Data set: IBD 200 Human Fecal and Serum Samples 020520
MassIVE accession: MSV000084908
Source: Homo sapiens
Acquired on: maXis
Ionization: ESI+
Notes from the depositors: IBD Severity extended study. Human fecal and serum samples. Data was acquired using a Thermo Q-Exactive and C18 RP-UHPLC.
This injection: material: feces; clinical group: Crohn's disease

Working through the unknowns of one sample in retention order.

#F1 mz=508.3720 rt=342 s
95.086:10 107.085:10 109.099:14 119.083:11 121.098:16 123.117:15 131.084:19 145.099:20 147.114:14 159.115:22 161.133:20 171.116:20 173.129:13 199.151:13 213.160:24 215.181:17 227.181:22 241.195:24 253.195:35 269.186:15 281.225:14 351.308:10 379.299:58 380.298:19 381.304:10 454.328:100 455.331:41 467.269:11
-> Fragments with one fitting formula: 95.086 C7H11+. No confident formula. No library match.

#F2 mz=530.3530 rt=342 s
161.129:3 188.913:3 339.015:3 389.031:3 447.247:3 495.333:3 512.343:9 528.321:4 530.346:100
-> Neutral losses: H2O to 512.343. Best ion formula, uncertain: C29H49NNaO6+. Another ion of the same compound would help confirm this.

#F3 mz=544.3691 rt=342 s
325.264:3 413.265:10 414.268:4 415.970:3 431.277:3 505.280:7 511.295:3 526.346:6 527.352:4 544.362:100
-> Likely Leucocholic acid, CC(C)CC(NC(=O)CCC(C)C1CCC2C3C(O)CC4CC(O)CCC4(C)C3CC(O)C12C)C(=O)O or a close isomer (C30H51NO6, [M+Na]+). Another ion of the same compound would help confirm this. Estimated probability 0.73.

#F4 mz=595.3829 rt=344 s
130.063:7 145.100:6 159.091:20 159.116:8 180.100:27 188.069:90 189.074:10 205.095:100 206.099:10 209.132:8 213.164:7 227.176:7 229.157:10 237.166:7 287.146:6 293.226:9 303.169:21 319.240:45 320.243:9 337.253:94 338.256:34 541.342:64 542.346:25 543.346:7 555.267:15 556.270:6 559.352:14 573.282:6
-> Tentatively Trp-CA, CC(CCC(=O)NC(Cc1c[nH]c2ccccc12)C(=O)O)C1CCC2C3C(O)CC4CC(O)CCC4(C)C3CC(O)C12C (C35H50N2O6, [M+H]+). Likely class: Steroids and steroid derivatives. Estimated probability 0.69.
Candidates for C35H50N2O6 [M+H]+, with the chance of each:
Trp-CA, CC(CCC(=O)NC(Cc1c[nH]c2ccccc12)C(=O)O)C1CCC2C3C(O)CC4CC(O)CCC4(C)C3CC(O)C12C (69%)
something else (31%)

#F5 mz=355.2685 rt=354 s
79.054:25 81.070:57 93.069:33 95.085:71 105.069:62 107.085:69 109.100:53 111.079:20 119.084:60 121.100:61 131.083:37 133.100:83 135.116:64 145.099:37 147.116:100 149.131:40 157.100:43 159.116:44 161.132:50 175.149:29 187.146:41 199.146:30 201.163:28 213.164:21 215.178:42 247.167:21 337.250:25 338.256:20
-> Likely formula C24H38O4 ([M+H-2H2O]+, ion C24H35O2+). Likely class: Steroids and steroid derivatives. Estimated probability 0.78.

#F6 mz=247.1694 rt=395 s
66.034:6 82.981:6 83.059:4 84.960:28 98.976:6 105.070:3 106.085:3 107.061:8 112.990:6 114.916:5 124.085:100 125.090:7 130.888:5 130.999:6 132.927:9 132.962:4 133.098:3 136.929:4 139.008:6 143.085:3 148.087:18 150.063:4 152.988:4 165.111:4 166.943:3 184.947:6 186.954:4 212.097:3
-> Best ion formula, uncertain: C16H23O2+. Much of the strong signal is not assigned to this ion.

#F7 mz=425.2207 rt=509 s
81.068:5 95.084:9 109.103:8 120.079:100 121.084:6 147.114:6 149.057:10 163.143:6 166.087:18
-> Candidate ion formulas, none certain: C23H29N4O4+ 0.13. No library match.

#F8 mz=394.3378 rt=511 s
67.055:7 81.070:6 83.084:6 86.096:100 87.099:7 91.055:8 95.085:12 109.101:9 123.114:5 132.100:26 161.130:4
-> Tentatively the lipid FA 18:2 amide of leucine (C24H43NO3, [M+H]+). Estimated probability 0.61.
